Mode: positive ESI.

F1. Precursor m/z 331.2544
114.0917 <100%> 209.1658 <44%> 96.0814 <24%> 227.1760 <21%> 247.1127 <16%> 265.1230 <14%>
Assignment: Small ions: 114.0917 C6H12NO+, 96.0814 C6H10N+. Formula: undetermined. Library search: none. Eluted at 3.5 min.

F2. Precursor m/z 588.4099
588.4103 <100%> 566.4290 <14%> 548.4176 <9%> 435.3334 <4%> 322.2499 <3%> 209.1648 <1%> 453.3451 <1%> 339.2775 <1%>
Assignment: Ion C30H55N5NaO5+, likely [M+Na]+ of C30H55N5O5; structure open. This ion alone may not settle the call. (p = 0.79). Eluted at 3.4 min.
Fragment ions: 209.1648: C12H21N2O+; 339.2775: C21H36N2Na+; 588.4103: C30H55N5NaO5+ (precursor)

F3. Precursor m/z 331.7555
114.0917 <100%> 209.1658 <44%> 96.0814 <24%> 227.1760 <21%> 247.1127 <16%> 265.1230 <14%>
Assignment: Small ions: 114.0917 C6H12NO+, 96.0814 C6H10N+. Formula: undetermined. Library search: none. Eluted at 3.5 min.

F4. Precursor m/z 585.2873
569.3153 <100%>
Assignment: Ion formula probably C37H37N4O3+. Some main peaks are unassigned, so the spectrum may be mixed. Eluted at 3.3 min.

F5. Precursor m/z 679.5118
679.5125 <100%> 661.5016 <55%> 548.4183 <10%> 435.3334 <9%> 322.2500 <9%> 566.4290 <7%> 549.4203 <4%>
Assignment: [M+H]+ of C36H66N6O6; best candidate, uncertain: O=C1CCCCCNC(=O)CCCCCNC(=O)CCCCCNC(=O)CCCCCNC(=O)CCCCCNC(=O)CCCCCN1. (p = 0.58). Eluted at 3.5 min.
Fragment ions: 322.2500: C18H32N3O2+; 435.3334: C24H43N4O3+; 661.5016: C36H65N6O5+; 679.5125: C36H67N6O6+ (precursor)
Ranked candidates for C36H66N6O6 [M+H]+: O=C1CCCCCNC(=O)CCCCCNC(=O)CCCCCNC(=O)CCCCCNC(=O)CCCCCNC(=O)CCCCCN1 (58%); none of these (42%)

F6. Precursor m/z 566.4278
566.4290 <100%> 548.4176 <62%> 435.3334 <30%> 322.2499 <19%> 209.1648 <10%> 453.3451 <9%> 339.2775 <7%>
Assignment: Ion C30H56N5O5+, likely [M+H]+ of C30H55N5O5; structure open. (p = 0.81). Eluted at 3.4 min.
Fragment ions: 209.1648: C12H21N2O+; 322.2499: C18H32N3O2+; 435.3334: C24H43N4O3+; 548.4176: C30H54N5O4+; 566.4290: C30H56N5O5+ (precursor)
Ranked candidates for C30H55N5O5 [M+H]+: O=C1CCCCCNC(=O)CCCCCNC(=O)CCCCCNC(=O)CCCCCNC(=O)CCCCCN1 (45%); none of these (55%)

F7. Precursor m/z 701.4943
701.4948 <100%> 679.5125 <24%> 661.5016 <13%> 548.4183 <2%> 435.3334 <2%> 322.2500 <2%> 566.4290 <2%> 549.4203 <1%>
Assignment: The ion is C36H66N6NaO6+. This ion alone may not settle the call. Eluted at 3.5 min.

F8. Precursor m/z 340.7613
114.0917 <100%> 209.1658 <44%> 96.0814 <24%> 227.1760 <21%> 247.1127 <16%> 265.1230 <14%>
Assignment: Small ions: 114.0917 C6H12NO+, 96.0814 C6H10N+. Formula: undetermined. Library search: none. Eluted at 3.5 min.

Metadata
Organism or sample type: Bacillus
Mass spectrometer: Waters Vion IMS QTof
This injection: extract: ethyl acetate; strain: Bacillus phylogenetic group B2; material: fermentation broth supernatant; chromatography: Reversed phase; ACQUITY UPLC BEH C18 (50 x 2.1mm,1.7um)
Study: Metabolomics and Molecular Networking-Guided Screening of Bacillus-Derived Bioactive Compounds Against a Highly Lethal Vibrio Species
